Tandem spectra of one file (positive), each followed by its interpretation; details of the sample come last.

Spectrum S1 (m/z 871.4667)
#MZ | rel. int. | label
871.4686 | 100 | precursor
709.4156 | 11 | C36H62NaO12+
710.4193 | 4 | 
753.4421 | 3 | 
699.3223 | 2 | C32H52NaO15+
691.4051 | 2 | C36H60NaO11+
754.4451 | 1 | 
591.3882 | 1 | 
711.4218 | 1 | 
700.3248 | 1 | 
771.4516 | 1 | 
651.3972 | 1 | 
727.3535 | 1 | C34H56NaO15+
537.2688 | 1 | 
127.1119 | 1 | C8H15O+
692.4079 | 1 | 
127.0393 | 1 | C6H7O3+
437.2401 | 1 | C20H37O10+
155.1435 | 1 | C10H19O+
667.3750 | 1 | C28H59O17+
609.3889 | 1 | C30H57O12+
Interpretation: Ion formula probably C42H72NaO17+. (p = 0.51). RT 24.9 min.

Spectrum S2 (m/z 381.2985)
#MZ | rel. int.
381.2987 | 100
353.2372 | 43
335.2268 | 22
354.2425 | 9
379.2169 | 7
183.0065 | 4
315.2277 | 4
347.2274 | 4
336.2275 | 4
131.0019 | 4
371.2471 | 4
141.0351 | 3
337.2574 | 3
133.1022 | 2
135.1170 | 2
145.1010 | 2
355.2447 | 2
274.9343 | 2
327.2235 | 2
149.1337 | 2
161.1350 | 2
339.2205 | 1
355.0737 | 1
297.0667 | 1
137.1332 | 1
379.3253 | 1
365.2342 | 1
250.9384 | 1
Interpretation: Fragments with one fitting formula: 135.1170 C10H15+, 133.1022 C10H13+. RT 25.0 min.

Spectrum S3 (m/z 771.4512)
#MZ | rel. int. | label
771.4525 | 100 | precursor
609.3992 | 12 | C32H58NaO9+
627.3372 | 5 | C30H52NaO12+
610.4030 | 5 | 
591.3885 | 4 | C32H56NaO8+
599.3060 | 2 | C28H48NaO12+
447.2734 | 2 | C24H40NaO6+
628.3407 | 2 | 
592.3923 | 1 | 
611.4061 | 1 | 
465.2841 | 1 | 
419.2426 | 1 | 
447.0738 | 1 | C15H20NaO14+
600.3090 | 1 | 
Interpretation: Ion formula probably C38H68NaO14+. (p = 0.51). RT 25.1 min.

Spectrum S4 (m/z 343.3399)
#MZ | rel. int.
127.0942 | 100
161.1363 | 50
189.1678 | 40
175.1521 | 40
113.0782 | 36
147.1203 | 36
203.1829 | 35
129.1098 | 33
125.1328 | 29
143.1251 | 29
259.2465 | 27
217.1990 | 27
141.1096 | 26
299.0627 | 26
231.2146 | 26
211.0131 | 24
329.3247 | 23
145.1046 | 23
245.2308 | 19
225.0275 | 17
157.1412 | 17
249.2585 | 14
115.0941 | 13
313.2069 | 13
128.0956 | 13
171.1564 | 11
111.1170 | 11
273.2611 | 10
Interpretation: Fragments with one fitting formula: 125.1328 C9H17+, 111.1170 C8H15+. RT 25.2 min.

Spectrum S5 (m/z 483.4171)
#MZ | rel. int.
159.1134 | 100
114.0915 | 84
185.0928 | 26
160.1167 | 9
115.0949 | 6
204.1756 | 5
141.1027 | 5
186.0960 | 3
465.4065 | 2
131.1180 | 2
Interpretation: Formula candidates: C28H55N2O4+ 0.83. Top candidate: [M+H]+ of C28H54N2O4. If C28H55N2O4+: assigned ions: 204.1756 C14H22N+, 185.0928 C8H13N2O3+, 159.1134 C7H15N2O2+, 141.1027 C7H13N2O+, 114.0915 C6H12NO+. RT 25.5 min.

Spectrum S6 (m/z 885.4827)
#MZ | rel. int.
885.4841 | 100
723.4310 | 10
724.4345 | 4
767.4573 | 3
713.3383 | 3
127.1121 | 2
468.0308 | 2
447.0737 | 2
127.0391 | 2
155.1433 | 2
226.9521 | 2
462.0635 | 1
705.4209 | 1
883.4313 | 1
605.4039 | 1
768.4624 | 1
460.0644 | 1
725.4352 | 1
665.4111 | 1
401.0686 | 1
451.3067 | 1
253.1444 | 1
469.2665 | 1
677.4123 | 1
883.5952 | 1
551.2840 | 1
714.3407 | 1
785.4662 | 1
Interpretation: Precursor loses C6H10O5 to 723.4310, C6H12O6 to 705.4209. RT 25.7 min.

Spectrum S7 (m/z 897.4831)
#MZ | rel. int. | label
897.4849 | 100 | precursor
735.4313 | 10 | C38H64NaO12+
736.4352 | 4 | 
779.4575 | 3 | 
727.3536 | 3 | 
462.0645 | 2 | 
895.4195 | 2 | 
460.0651 | 2 | 
894.4165 | 2 | 
416.0584 | 1 | 
717.4209 | 1 | C38H62NaO11+
725.3365 | 1 | C34H54NaO15+
414.0590 | 1 | 
617.4028 | 1 | 
780.4620 | 1 | 
737.4376 | 1 | 
677.4135 | 1 | 
728.3559 | 1 | 
444.0535 | 1 | 
481.2657 | 1 | 
797.4697 | 1 | 
895.6106 | 1 | 
461.0679 | 1 | 
463.2563 | 1 | C22H39O10+
442.0543 | 1 | 
718.4241 | 1 | 
565.3004 | 1 | 
463.0676 | 1 | 
Interpretation: Ion formula probably C44H74NaO17+. (p = 0.51). RT 25.8 min.

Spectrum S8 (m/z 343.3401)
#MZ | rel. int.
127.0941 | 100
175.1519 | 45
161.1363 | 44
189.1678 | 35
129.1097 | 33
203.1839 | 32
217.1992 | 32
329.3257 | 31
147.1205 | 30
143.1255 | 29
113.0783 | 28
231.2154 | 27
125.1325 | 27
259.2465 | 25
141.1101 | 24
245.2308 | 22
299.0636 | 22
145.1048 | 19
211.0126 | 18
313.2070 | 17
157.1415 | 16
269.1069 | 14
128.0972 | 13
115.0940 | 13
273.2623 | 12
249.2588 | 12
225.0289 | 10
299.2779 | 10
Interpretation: Fragments with one fitting formula: 125.1325 C9H17+. RT 25.8 min.

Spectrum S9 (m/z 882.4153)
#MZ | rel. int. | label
882.4163 | 100 | precursor
460.0644 | 75 | 
462.0638 | 50 | 
414.0589 | 25 | 
442.0538 | 20 | 
461.0676 | 16 | 
416.0582 | 16 | 
444.0532 | 14 | 
423.3596 | 12 | 
463.0669 | 10 | 
415.0620 | 5 | 
443.0571 | 4 | 
854.4210 | 4 | C47H57N7NaO7+ (CO lost)
145.0976 | 3 | C6H13N2O2+
424.3628 | 3 | 
856.4215 | 3 | 
417.0612 | 3 | 
445.0562 | 3 | 
855.4245 | 2 | 
171.0771 | 2 | 
Interpretation: Ion formula probably C48H57N7NaO8+. (p = 0.62). RT 26.3 min.

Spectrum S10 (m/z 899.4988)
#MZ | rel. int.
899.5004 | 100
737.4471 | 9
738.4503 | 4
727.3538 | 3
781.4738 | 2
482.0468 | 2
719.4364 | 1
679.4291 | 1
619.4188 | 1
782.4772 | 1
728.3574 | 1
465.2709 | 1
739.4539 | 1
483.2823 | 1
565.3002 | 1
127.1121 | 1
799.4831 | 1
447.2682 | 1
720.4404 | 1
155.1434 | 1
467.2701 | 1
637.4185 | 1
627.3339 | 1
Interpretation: Precursor loses C6H10O5 to 737.4471, C6H12O6 to 719.4364. RT 26.6 min.

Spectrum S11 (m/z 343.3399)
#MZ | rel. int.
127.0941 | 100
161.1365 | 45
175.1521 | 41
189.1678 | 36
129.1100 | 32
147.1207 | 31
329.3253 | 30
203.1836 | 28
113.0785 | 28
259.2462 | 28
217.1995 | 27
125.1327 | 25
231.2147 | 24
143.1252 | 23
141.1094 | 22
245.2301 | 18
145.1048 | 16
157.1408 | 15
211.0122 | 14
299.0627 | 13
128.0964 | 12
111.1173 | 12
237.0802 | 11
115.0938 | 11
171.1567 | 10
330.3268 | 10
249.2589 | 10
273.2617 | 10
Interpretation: Fragments with one fitting formula: 125.1327 C9H17+, 111.1173 C8H15+. RT 26.8 min.

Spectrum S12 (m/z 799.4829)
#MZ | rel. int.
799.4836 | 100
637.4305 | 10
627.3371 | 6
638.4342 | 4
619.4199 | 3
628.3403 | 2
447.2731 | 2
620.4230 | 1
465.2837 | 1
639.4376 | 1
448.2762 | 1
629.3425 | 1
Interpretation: Precursor loses C6H10O5 to 637.4305, C6H12O6 to 619.4199. RT 26.9 min.

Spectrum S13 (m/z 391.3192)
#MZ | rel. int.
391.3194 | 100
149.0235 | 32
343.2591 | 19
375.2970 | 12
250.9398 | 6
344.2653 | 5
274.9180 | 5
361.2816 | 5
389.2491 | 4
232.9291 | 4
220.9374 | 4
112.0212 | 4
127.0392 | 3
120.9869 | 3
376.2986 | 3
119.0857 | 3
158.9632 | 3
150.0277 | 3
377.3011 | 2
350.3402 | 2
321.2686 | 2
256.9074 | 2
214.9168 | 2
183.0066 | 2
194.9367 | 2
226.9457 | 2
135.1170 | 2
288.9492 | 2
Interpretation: Fragments with one fitting formula: 135.1170 C10H15+, 119.0857 C9H11+. RT 27.0 min.

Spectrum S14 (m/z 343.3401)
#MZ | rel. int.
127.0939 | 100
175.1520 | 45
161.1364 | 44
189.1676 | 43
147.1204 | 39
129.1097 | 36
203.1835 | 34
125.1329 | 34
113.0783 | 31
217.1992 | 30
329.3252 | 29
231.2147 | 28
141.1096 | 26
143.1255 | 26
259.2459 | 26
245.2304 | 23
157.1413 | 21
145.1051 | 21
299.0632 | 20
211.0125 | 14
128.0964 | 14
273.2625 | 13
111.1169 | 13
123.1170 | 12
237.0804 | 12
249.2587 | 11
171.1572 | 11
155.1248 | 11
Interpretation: Fragments with one fitting formula: 125.1329 C9H17+, 123.1170 C9H15+, 111.1169 C8H15+. RT 27.3 min.

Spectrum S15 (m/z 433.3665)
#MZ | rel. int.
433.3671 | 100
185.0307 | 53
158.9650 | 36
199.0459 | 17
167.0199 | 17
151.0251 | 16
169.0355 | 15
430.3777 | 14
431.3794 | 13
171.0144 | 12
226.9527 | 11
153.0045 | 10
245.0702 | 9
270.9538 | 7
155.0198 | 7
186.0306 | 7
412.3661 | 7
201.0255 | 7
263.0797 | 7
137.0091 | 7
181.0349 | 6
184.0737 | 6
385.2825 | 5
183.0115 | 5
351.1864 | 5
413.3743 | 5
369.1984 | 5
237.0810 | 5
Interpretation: Unassigned. RT 28.1 min.

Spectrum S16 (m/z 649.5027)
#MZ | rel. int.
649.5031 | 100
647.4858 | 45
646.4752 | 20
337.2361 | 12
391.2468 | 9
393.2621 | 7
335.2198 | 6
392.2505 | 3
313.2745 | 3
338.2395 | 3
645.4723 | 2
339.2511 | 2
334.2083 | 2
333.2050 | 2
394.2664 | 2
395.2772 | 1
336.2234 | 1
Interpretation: Ion formula probably C37H70NaO7+. RT 28.2 min.

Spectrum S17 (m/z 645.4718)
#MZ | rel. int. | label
645.4728 | 100 | precursor
333.2049 | 20 | 
389.2314 | 6 | C21H34NaO5+
391.2466 | 6 | 
334.2082 | 4 | 
335.2201 | 3 | 
393.2620 | 2 | 
192.1389 | 2 | 
337.2360 | 2 | 
313.2749 | 2 | C19H37O3+
290.2126 | 1 | 
643.4914 | 1 | 
392.2502 | 1 | 
390.2346 | 1 | 
390.3015 | 1 | 
643.4584 | 1 | 
628.5320 | 1 | 
517.3888 | 1 | 
336.2238 | 1 | 
Interpretation: Ion C37H66NaO7+, likely [M+Na]+ of C37H66O7; structure open. (p = 0.80). RT 28.3 min.

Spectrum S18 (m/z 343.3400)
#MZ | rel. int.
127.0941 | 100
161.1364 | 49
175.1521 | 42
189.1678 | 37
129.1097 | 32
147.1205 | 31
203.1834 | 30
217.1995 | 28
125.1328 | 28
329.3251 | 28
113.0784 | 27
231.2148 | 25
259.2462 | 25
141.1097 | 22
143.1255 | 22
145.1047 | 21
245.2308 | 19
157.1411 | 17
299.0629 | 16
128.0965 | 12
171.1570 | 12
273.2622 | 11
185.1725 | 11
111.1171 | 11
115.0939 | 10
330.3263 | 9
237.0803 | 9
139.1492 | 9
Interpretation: Fragments with one fitting formula: 139.1492 C10H19+, 125.1328 C9H17+, 111.1171 C8H15+. RT 28.4 min.

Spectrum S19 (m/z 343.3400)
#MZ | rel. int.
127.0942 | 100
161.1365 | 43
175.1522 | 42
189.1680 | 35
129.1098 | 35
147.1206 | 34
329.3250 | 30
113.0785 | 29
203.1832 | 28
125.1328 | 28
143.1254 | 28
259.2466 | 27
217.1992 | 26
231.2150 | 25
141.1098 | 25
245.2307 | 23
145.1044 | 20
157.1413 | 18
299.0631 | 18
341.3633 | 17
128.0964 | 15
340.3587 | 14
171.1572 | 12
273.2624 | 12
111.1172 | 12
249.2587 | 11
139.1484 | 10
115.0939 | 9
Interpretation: Fragments with one fitting formula: 139.1484 C10H19+, 125.1328 C9H17+, 111.1172 C8H15+. RT 29.2 min.

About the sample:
Organism: Nocardia
Instrument: maXis
Preparation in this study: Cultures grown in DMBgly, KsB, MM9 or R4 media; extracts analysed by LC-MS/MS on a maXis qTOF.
Study design: Paired omics dataset of Pseudomonas, Streptomyces and Nocardia strains grown in different media, with medium controls and blanks. Metabolites were profiled by LC-MS for molecular networking.
Strain: IFM0406
Project: Dataset Creation from GNPS Molcular Networking - Pseudomonas, streptomycetes, and Nocardia spp.
Tags: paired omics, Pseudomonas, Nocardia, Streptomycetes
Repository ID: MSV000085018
